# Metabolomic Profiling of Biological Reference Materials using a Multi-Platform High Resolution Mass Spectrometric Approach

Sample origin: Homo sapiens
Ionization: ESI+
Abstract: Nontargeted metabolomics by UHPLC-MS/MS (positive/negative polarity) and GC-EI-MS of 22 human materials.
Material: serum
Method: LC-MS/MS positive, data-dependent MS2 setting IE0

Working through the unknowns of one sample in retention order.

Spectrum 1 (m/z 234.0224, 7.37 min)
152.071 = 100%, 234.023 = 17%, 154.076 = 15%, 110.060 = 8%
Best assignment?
Unassigned.

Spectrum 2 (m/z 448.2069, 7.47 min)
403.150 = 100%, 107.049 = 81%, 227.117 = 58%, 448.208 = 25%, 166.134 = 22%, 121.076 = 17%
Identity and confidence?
Likely CN(C)CCN(Cc1ccc(OC2OC(C(=O)O)C(O)C(O)C2O)cc1)c1ccccn1 or a close isomer (C22H29N3O7, [M+H]+).
Annotated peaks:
  448.208 C22H30N3O7+ precursor
  403.150 C20H23N2O7+
  227.117 C14H15N2O+
  166.134 C9H16N3+
  121.076 C7H9N2+
  107.049 C7H7O+
Structure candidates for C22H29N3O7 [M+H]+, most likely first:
  CN(C)CCN(Cc1ccc(OC2OC(C(=O)O)C(O)C(O)C2O)cc1)c1ccccn1, p=77%
  other, p=23%

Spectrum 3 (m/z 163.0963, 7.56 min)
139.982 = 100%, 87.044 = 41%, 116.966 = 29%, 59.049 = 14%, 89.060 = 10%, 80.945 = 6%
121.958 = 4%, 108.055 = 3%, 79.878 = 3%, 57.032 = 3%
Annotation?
Ion formula probably C7H15O4+. Much of the strong signal is not assigned to this ion.

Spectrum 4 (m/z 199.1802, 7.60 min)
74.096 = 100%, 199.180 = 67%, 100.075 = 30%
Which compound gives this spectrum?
Likely formula C11H22N2O ([M+H]+, ion C11H23N2O+).
Annotated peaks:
  199.180 C11H23N2O+ precursor
  100.075 C5H10NO+
  74.096 C4H12N+
Structure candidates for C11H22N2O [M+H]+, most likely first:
  3-cyclohexyl-1,1-diethylurea, CCN(CC)C(=O)NC1CCCCC1, p=11%
  other, p=89%

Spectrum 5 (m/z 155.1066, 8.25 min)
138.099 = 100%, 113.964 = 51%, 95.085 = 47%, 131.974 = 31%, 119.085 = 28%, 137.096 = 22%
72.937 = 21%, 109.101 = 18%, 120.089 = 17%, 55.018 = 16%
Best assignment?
Ion formula C9H15O2+; adduct and structure open.

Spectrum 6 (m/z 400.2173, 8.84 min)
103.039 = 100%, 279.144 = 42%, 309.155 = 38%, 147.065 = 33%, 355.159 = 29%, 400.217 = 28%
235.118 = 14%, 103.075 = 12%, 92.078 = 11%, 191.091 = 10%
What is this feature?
Likely formula C16H30O10 ([M+NH4]+, ion C16H34NO10+). This scan alone may not settle the call.
Annotated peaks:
  400.217 C16H34NO10+ precursor
  355.159 C14H27O10+
  309.155 C13H25O8+
  279.144 C12H23O7+
  235.118 C10H19O6+
  191.091 C8H15O5+
  147.065 C6H11O4+
  103.075 C5H11O2+
  103.039 C4H7O3+
Structure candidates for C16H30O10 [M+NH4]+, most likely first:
  COC(=O)CCOCCOCCOCCOCCOCCOCC(=O)O, p=11%
  CCOC(=O)COCCOCCOCCOCCOCCOCC(=O)O (in silico), p=9%
  other, p=80%

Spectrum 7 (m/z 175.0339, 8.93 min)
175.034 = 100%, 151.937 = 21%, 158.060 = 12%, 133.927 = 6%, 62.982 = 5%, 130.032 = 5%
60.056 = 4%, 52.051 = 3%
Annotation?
Reads as inorganic or metal-containing ion.

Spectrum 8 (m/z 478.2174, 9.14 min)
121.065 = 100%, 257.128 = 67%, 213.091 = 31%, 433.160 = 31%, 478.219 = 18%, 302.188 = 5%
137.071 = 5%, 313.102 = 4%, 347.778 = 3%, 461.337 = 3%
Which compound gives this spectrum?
Losses from the precursor: C2H7N to 433.160. Fragments with one fitting formula: 121.065 C8H9O+. Candidate ion formulas, none certain: C23H32N3O8+ (76% of fragment height).

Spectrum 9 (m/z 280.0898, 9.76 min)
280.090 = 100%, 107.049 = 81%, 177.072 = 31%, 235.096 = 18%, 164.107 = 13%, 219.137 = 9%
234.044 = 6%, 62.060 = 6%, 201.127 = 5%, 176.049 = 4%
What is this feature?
Fragments with one fitting formula: 62.060 C2H8NO+.

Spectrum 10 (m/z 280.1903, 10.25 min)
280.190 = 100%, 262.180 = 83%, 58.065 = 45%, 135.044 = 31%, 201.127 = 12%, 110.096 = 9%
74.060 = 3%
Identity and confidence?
Likely Tramadol N-Oxide, COc1cccc(C2(O)CCCCC2C[N+](C)(C)[O-])c1 (C16H25NO3, [M+H]+).
Annotated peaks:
  280.190 C16H26NO3+ precursor
  262.180 C16H24NO2+
  201.127 C14H17O+
  135.044 C8H7O2+
  110.096 C7H12N+
  58.065 C3H8N+ dimethyliminium
Structure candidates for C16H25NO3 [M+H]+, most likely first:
  Tramadol N-Oxide, COc1cccc(C2(O)CCCCC2C[N+](C)(C)[O-])c1, p=80%
  C[N+](C)([O-])CC(c1ccc(O)cc1)C1(O)CCCCC1, p=4%
  other, p=16%

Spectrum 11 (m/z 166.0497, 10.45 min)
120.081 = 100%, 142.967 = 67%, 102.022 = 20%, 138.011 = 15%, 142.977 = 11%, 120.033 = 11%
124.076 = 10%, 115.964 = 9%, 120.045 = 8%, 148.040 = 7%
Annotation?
Ion formula C8H8NO3+; adduct and structure open. This ion alone may not settle the call.

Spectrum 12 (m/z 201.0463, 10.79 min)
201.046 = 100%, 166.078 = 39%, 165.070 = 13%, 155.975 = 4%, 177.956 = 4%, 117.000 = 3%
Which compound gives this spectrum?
Likely formula C13H9Cl ([M+H]+, ion C13H10Cl+).
Annotated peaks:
  201.046 C13H10Cl+ precursor
  166.078 C13H10+•
  165.070 C13H9+
Structure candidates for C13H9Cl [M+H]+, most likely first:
  8-chloro-2H-fluorene, Clc1cccc2c1=CC1=CCC=CC=21, p=35%
  3-(4-chlorophenyl)bicyclo[4.1.0]hepta-1(6),2,4-triene, Clc1ccc(-c2ccc3c(c2)C3)cc1, p=17%
  1-(3-chloroprop-1-ynyl)naphthalene, ClCC#Cc1cccc2ccccc12, p=5%
  other, p=43%

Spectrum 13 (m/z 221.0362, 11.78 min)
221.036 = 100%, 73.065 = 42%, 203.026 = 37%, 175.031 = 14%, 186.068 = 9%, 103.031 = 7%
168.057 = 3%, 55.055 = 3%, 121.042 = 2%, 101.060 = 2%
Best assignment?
Ion formula probably C12H10ClO2+.
Annotated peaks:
  221.036 C12H10ClO2+ precursor
  203.026 C12H8ClO+
  186.068 C12H10O2+•
  175.031 C11H8Cl+
  55.055 C4H7+

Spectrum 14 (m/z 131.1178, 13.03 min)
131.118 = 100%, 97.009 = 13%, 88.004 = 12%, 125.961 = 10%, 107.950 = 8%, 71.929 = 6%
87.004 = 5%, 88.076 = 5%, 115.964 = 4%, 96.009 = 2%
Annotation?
Ion formula probably C6H15N2O+. This spectrum alone may not be enough to confirm it.

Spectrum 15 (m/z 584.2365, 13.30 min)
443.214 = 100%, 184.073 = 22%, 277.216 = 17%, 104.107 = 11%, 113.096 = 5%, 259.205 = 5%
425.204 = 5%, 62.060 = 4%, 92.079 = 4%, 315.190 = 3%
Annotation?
Fragments with one fitting formula: 113.096 C7H13O+, 104.107 C5H14NO+. Candidate ion formulas, none certain: C31H35N3NaO7+ (96% of fragment height).

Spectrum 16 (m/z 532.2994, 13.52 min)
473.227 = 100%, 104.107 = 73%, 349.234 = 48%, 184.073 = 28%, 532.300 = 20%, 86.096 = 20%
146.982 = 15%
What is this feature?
Likely formula C24H48NO8P ([M+Na]+, ion C24H48NNaO8P+). Class: Glycerophospholipids.
Annotated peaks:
  532.300 C24H48NNaO8P+ precursor
  473.227 C21H39NaO8P+
  349.234 C19H34NaO4+
  146.982 C2H5NaO4P+
  104.107 C5H14NO+
  86.096 C5H12N+

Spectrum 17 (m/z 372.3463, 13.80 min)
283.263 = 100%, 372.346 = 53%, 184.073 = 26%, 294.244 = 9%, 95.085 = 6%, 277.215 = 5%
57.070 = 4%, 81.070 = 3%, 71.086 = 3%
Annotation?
Tentatively 2-hexadecanoyloxyethyl-(2-hydroxyethyl)-dimethylazanium, CCCCCCCCCCCCCCCC(=O)OCC[N+](C)(C)CCO or a related isomer (C22H46NO3, [M]+).
Annotated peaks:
  372.346 C22H46NO3+ precursor
  283.263 C18H35O2+
  95.085 C7H11+
Structure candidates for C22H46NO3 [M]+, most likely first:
  2-hexadecanoyloxyethyl-(2-hydroxyethyl)-dimethylazanium, CCCCCCCCCCCCCCCC(=O)OCC[N+](C)(C)CCO, p=63%
  other, p=37%

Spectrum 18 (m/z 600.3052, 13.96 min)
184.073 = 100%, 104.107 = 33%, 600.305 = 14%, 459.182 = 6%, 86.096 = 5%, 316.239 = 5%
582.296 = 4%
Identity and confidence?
Fragments with one fitting formula: 104.107 C5H14NO+, 86.096 C5H12N+. Often a marker: 104.107 (choline); isomers are possible.

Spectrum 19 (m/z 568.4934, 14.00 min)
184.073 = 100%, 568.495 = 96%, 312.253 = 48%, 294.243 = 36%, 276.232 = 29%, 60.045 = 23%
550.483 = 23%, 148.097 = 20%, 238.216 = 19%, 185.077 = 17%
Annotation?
Losses from the precursor: H2O to 550.483. Fragments with one fitting formula: 148.097 C6H14NO3+, 60.045 C2H6NO+.

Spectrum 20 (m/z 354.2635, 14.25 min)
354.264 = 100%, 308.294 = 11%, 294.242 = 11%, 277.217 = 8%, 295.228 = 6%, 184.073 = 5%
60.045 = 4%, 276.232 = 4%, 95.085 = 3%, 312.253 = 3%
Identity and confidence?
Losses from the precursor: C2H2O to 312.253, C2H4O2 to 294.242. Fragments with one fitting formula: 95.085 C7H11+, 60.045 C2H6NO+.

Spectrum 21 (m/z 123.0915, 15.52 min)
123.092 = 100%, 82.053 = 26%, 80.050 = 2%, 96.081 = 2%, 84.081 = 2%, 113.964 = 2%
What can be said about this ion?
Likely formula C7H10N2 ([M+H]+, ion C7H11N2+).
Annotated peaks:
  123.092 C7H11N2+ precursor
  96.081 C6H10N+
  84.081 C5H10N+
  80.050 C5H6N+
Structure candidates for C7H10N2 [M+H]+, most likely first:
  N-prop-2-enyl-1H-pyrrol-2-amine, C=CCNc1ccc[nH]1, p=26%
  N-prop-2-enyl-1H-pyrrol-3-amine, C=CCNc1cc[nH]c1, p=11%
  N-prop-2-enylpyrrol-1-amine, C=CCNn1cccc1, p=4%
  other, p=59%

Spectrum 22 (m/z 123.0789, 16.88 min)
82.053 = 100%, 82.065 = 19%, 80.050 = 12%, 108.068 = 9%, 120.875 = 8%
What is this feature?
Fragments with one fitting formula: 82.065 C5H8N+, 80.050 C5H6N+.

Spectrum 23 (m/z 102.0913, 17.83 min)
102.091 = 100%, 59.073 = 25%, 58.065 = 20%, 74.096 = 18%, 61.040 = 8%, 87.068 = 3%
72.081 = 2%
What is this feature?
Ion formula C5H12NO+; adduct and structure open. This scan alone may not settle the call.
Annotated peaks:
  102.091 C5H12NO+ precursor
  74.096 C4H12N+
  72.081 C4H10N+
  58.065 C3H8N+

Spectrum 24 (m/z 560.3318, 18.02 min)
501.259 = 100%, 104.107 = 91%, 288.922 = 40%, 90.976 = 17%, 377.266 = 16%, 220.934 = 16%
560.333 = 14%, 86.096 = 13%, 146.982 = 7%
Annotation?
A weak lead: LPC 18:1;O, C26H52NO8P, [M+Na]+.
Annotated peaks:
  560.333 C26H52NNaO8P+ precursor
  501.259 C23H43NaO8P+
  377.266 C21H38NaO4+
  146.982 C2H5NaO4P+
  104.107 C5H14NO+
  86.096 C5H12N+

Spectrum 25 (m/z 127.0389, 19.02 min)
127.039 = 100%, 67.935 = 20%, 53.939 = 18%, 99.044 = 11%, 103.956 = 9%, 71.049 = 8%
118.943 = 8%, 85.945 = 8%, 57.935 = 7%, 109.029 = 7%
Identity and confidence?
Ion formula C6H7O3+; adduct and structure open. This scan alone may not settle the call.

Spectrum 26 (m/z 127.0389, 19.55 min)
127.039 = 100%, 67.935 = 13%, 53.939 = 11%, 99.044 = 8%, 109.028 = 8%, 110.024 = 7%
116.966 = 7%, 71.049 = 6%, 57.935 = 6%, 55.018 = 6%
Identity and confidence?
Ion formula C6H7O3+; adduct and structure open.
